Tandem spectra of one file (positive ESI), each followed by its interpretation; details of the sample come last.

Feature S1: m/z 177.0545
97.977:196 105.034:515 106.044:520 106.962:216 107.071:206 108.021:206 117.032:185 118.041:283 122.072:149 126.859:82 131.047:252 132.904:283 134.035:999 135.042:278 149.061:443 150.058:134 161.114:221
C10H9O3+; most likely C10H8O3 as [M+H]+. No structure assigned. Much of the strong signal is not assigned to this ion. It comes off at 3.7 min.

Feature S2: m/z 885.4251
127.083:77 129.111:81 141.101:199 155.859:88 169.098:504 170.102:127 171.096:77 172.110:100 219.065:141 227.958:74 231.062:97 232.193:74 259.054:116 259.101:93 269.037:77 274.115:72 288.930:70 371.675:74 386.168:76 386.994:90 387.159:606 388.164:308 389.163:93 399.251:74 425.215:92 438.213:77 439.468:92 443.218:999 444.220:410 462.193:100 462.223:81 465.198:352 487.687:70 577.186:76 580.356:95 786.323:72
C48H61N4O12+; most likely C24H30N2O6 as [2M+H]+. No structure assigned. This ion alone may not settle the call. It comes off at 4.6 min.
Peaks: 786.323 C42H48N3O12+ loss of C6H13N; 274.115 C8H20NO9+; 231.062 C8H11N2O6+; 169.098 C8H13N2O2+; 141.101 C7H13N2O+

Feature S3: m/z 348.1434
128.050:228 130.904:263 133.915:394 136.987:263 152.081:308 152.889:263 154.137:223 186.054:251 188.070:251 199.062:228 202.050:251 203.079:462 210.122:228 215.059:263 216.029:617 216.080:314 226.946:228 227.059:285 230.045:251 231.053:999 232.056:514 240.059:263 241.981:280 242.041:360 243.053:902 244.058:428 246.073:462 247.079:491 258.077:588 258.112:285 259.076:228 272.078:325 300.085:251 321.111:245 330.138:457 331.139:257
[M+H]+ of C18H21NO6; best candidate, uncertain: Evoxine, COc1c2ccoc2nc2c(OC)c(OCC(O)C(C)(C)O)ccc12. Likely class: Quinolines and derivatives. It comes off at 4.0 min.
Candidates for C18H21NO6 [M+H]+, with the chance of each: Evoxine, COc1c2ccoc2nc2c(OC)c(OCC(O)C(C)(C)O)ccc12 0.57; COc1ccc2c(OCC(O)C(C)(C)O)c3ccoc3nc2c1OC 0.08; COc1ccc(OCC(O)C(C)(C)O)c2nc3occc3c(OC)c12 0.08; COc1cc2nc3occc3c(OC)c2cc1OCC(O)C(C)(C)O 0.06; none of these 0.21
Peaks: 330.138 C18H20NO5+ loss of H2O; 300.085 C16H14NO5+ loss of C2H8O; 259.076 C18H11O2+ loss of H11NO4; 258.112 C15H16NO3+ loss of C3H6O3; 258.077 C14H12NO4+ loss of C4H10O2; 247.079 C17H11O2+; 230.045 C12H8NO4+; 216.080 C16H10N+; 216.029 C11H6NO4+; 202.050 C11H8NO3+; 199.062 C9H11O5+; 188.070 C11H10NO2+; 186.054 C11H8NO2+; 128.050 C9H6N+

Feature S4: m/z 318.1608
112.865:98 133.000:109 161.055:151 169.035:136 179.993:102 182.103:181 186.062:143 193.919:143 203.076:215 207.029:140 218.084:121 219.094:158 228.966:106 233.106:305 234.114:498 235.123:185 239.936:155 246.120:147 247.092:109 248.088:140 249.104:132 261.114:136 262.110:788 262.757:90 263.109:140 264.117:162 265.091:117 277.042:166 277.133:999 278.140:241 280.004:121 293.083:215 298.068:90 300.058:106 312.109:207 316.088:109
Tentative formulas, best first: C20H20N3O+ (score 0.16, explains 55%). It comes off at 4.1 min.

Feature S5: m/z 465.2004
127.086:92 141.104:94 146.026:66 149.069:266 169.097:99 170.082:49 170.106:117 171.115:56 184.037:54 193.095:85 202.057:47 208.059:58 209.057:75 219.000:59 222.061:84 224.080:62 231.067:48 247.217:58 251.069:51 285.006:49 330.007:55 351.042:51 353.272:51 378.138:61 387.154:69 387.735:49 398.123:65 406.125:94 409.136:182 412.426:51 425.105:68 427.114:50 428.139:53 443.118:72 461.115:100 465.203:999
[M+Na]+ of C24H30N2O6; best candidate, uncertain: Cc1c(C)c2c(OCC(=O)N3CCC(C(N)=O)CC3)cc3c(c2oc1=O)CCC(C)(C)O3. Likely class: Coumarins and derivatives. This ion alone may not settle the call. It comes off at 4.6 min.
Peaks: 465.203 C24H30N2NaO6+ precursor; 409.136 C20H22N2NaO6+ loss of C4H8; 406.125 C21H21NNaO6+ loss of C3H9N; 387.154 C18H24N2NaO6+ loss of C6H6; 378.138 C22H20NO5+ loss of C2H10NNaO; 231.067 C13H11O4+; 219.000 C7H4N2NaO5+; 193.095 C8H14N2NaO2+; 184.037 C9H7NNaO2+; 170.082 C8H12NO3+; 149.069 C6H10N2NaO+; 141.104 C7H13N2O+

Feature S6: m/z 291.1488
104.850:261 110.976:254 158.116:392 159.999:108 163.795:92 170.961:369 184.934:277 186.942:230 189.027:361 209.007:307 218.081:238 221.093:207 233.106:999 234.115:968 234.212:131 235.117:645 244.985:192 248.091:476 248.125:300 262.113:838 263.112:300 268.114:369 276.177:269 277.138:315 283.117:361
C19H19N2O+; most likely C19H18N2O as [M+H]+. No structure assigned. Much of the strong signal is not assigned to this ion. It comes off at 4.3 min.

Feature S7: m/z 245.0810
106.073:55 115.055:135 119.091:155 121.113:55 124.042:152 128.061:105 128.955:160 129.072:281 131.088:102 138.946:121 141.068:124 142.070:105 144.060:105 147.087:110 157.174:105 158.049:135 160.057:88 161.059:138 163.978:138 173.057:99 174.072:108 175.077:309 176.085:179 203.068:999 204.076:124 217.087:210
C14H13O4+; most likely C14H12O4 as [M+H]+. No structure assigned. It comes off at 4.0 min.

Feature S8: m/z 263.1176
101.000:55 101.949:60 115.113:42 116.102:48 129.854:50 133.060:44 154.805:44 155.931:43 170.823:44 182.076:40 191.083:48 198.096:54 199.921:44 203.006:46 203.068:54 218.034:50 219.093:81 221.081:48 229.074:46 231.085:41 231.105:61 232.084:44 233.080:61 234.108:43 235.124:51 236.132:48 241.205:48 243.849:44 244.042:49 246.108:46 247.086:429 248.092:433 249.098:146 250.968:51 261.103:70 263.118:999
C17H15N2O+; most likely C17H14N2O as [M+H]+. No structure assigned. It comes off at 3.6 min.

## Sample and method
Acquired on: maXis
Study design: Spectral library of NIH Natural Product Library compounds, each acquired as a single pure compound at 10 µM in methanol by LC-MS/MS. There is no biological comparison; the runs serve as reference spectra.
Method: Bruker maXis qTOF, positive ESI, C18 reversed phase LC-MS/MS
Material: natural product library compound MLS000736760
Run type: standard
Dataset: NIH Natural Products Library
